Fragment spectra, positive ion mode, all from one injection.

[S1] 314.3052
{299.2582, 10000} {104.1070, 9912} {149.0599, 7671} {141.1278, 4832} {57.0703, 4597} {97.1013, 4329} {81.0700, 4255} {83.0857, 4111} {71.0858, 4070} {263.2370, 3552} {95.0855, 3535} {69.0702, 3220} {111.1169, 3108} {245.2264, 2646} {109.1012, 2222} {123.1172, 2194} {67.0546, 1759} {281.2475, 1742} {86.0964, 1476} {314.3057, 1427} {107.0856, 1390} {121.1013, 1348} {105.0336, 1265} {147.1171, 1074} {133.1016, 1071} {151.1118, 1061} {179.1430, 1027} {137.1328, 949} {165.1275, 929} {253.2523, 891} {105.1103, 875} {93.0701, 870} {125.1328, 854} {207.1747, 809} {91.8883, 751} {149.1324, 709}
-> Tentative composition C19H40NO2+. (p = 0.52). Retention 369 s.
Fragment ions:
- m/z 314.3057 C19H40NO2+ (precursor)
- m/z 253.2523 C17H33O+ (C2H7NO lost)
- m/z 165.1275 C11H17O+ (C8H23NO lost)
- m/z 151.1118 C10H15O+ (C9H25NO lost)
- m/z 149.1324 C11H17+ (C8H23NO2 lost)
- m/z 147.1171 C11H15+ (C8H25NO2 lost)
- m/z 141.1278 C9H17O+ (C10H23NO lost)
- m/z 137.1328 C10H17+ (C9H23NO2 lost)
- m/z 133.1016 C10H13+ (C9H27NO2 lost)
- m/z 125.1328 C9H17+ (C10H23NO2 lost)
- m/z 123.1172 C9H15+ (C10H25NO2 lost)
- m/z 121.1013 C9H13+ (C10H27NO2 lost)
- m/z 111.1169 C8H15+
- m/z 109.1012 C8H13+
- m/z 107.0856 C8H11+
- m/z 97.1013 C7H13+
- m/z 95.0855 C7H11+
- m/z 93.0701 C7H9+
- m/z 83.0857 C6H11+
- m/z 81.0700 C6H9+
- m/z 71.0858 C5H11+
- m/z 69.0702 C5H9+
- m/z 67.0546 C5H7+
- m/z 57.0703 C4H9+

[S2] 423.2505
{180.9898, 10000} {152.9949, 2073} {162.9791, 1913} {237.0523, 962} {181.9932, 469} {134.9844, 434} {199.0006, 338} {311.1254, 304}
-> Tentatively dibutyl 2-dibutoxyphosphorylbutanedioate, CCCCOC(=O)CC(C(=O)OCCCC)P(=O)(OCCCC)OCCCC (C20H39O7P, [M+H]+). (p = 0.64). Retention 369 s.
Fragment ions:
- m/z 237.0523 C8H14O6P+ (C12H26O lost)
- m/z 180.9898 C4H6O6P+
- m/z 162.9791 C4H4O5P+
- m/z 152.9949 C3H6O5P+
- m/z 134.9844 C3H4O4P+
Structure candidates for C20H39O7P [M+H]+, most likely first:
- dibutyl 2-dibutoxyphosphorylbutanedioate, CCCCOC(=O)CC(C(=O)OCCCC)P(=O)(OCCCC)OCCCC, p=64%
- other, p=36%

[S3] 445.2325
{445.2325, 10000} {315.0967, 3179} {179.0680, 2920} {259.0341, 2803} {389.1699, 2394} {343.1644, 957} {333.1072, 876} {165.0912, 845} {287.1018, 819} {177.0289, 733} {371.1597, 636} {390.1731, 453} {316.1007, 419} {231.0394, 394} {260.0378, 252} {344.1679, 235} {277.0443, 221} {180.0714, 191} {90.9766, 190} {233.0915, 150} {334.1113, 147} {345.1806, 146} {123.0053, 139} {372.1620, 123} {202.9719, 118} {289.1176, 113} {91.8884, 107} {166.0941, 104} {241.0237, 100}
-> Tentatively dibutyl 2-dibutoxyphosphorylbutanedioate, CCCCOC(=O)CC(C(=O)OCCCC)P(=O)(OCCCC)OCCCC (C20H39O7P, [M+Na]+). (p = 0.53). Retention 369 s.
Fragment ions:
- m/z 445.2325 C20H39NaO7P+ (precursor)
- m/z 389.1699 C16H31NaO7P+ (C4H8 lost)
- m/z 371.1597 C16H29NaO6P+ (C4H10O lost)
- m/z 345.1806 C15H31NaO5P+ (C5H8O2 lost)
- m/z 343.1644 C15H29NaO5P+ (C5H10O2 lost)
- m/z 333.1072 C12H23NaO7P+ (C8H16 lost)
- m/z 315.0967 C12H21NaO6P+ (C8H18O lost)
- m/z 287.1018 C11H21NaO5P+ (C9H18O2 lost)
- m/z 277.0443 C8H15NaO7P+ (C12H24 lost)
- m/z 259.0341 C8H13NaO6P+ (C12H26O lost)
- m/z 233.0915 C8H19NaO4P+
- m/z 231.0394 C7H13NaO5P+
- m/z 179.0680 C8H12NaO3+
- m/z 177.0289 C4H11NaO4P+
- m/z 165.0912 C10H13O2+
- m/z 123.0053 C4H4NaO3+
Structure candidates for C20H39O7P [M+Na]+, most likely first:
- dibutyl 2-dibutoxyphosphorylbutanedioate, CCCCOC(=O)CC(C(=O)OCCCC)P(=O)(OCCCC)OCCCC, p=53%
- CC(C)COC(=O)CC(C(=O)OCC(C)C)P(=O)(OCC(C)C)OCC(C)C (in silico), p=6%
- other, p=41%

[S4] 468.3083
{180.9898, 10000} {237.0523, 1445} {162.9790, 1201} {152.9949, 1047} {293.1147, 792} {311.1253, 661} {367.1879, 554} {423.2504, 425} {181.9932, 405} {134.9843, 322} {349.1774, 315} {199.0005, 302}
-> Likely formula C22H43O7P ([M+NH4]+, ion C22H47NO7P+). (p = 0.74). Retention 369 s.
Fragment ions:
- m/z 423.2504 C20H40O7P+ (C2H7N lost)
- m/z 367.1879 C16H32O7P+ (C6H15N lost)
- m/z 311.1253 C12H24O7P+ (C10H23N lost)
- m/z 237.0523 C8H14O6P+
- m/z 180.9898 C4H6O6P+
- m/z 162.9790 C4H4O5P+
- m/z 152.9949 C3H6O5P+

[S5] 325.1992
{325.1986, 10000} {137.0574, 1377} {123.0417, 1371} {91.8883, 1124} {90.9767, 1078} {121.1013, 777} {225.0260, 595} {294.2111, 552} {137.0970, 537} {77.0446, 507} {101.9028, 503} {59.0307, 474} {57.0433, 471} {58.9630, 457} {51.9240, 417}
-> Tentative composition C16H30NaO5+. This scan alone may not settle the call. Retention 370 s.

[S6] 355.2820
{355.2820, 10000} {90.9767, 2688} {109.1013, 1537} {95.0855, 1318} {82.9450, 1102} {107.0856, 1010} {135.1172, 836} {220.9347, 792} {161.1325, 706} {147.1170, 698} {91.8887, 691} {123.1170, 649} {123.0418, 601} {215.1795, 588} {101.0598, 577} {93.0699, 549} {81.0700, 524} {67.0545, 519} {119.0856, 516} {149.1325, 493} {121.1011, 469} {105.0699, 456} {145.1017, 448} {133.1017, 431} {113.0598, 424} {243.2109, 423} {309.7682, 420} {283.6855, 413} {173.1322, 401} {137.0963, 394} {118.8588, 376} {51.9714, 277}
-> Composition C19H40NaO4+; not identified further. Class: Organooxygen compounds. Another ion of the same compound would help confirm this. (p = 0.97). Retention 370 s.
Fragment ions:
- m/z 355.2820 C19H40NaO4+ (precursor)
- m/z 161.1325 C12H17+ (C7H23NaO4 lost)
- m/z 149.1325 C11H17+
- m/z 147.1170 C11H15+
- m/z 137.0963 C9H13O+
- m/z 135.1172 C10H15+
- m/z 133.1017 C10H13+
- m/z 123.1170 C9H15+
- m/z 121.1011 C9H13+
- m/z 119.0856 C9H11+
- m/z 113.0598 C6H9O2+
- m/z 109.1013 C8H13+
- m/z 107.0856 C8H11+
- m/z 105.0699 C8H9+
- m/z 101.0598 C5H9O2+
- m/z 95.0855 C7H11+
- m/z 93.0699 C7H9+
- m/z 81.0700 C6H9+
- m/z 67.0545 C5H7+

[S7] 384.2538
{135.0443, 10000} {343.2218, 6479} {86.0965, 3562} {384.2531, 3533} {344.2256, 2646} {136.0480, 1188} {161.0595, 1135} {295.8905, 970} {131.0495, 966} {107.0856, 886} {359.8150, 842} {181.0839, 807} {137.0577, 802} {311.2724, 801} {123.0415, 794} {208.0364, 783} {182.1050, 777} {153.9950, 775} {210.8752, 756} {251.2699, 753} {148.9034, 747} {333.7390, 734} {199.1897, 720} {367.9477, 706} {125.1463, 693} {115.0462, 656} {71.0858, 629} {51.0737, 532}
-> Tentatively guineensine, CC(C)CNC(=O)C=CC=CCCCCCCC=Cc1ccc2c(c1)OCO2 or a related isomer (C24H33NO3, [M+H]+). Class: Benzodioxoles. (p = 0.68). Retention 370 s.
Fragment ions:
- m/z 384.2531 C24H34NO3+ (precursor)
- m/z 161.0595 C10H9O2+
- m/z 135.0443 C8H7O2+
- m/z 131.0495 C9H7O+
- m/z 107.0856 C8H11+
- m/z 86.0965 C5H12N+
- m/z 71.0858 C5H11+
Structure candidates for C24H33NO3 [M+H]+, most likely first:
- guineensine, CC(C)CNC(=O)C=CC=CCCCCCCC=Cc1ccc2c(c1)OCO2, p=36%
- other, p=64%

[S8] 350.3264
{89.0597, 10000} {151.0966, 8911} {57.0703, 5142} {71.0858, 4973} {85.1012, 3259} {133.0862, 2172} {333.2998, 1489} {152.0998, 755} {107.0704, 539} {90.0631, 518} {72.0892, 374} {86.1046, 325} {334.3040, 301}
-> Tentatively 2-[2-(2-tridecoxyethoxy)ethoxy]ethanol, CCCCCCCCCCCCCOCCOCCOCCO or a related isomer (C19H40O4, [M+NH4]+). Class: Organooxygen compounds. (p = 0.59). Retention 373 s.
Fragment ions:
- m/z 333.2998 C19H41O4+ (NH3 lost)
- m/z 151.0966 C6H15O4+ (C13H29N lost)
- m/z 107.0704 C4H11O3+
- m/z 85.1012 C6H13+
- m/z 71.0858 C5H11+
- m/z 57.0703 C4H9+
Structure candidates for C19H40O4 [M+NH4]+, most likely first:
- 2-[2-(2-tridecoxyethoxy)ethoxy]ethanol, CCCCCCCCCCCCCOCCOCCOCCO, p=59%
- 2-[2-[2-(11-methyldodecoxy)ethoxy]ethoxy]ethanol, CC(C)CCCCCCCCCCOCCOCCOCCO, p=7%
- other, p=34%
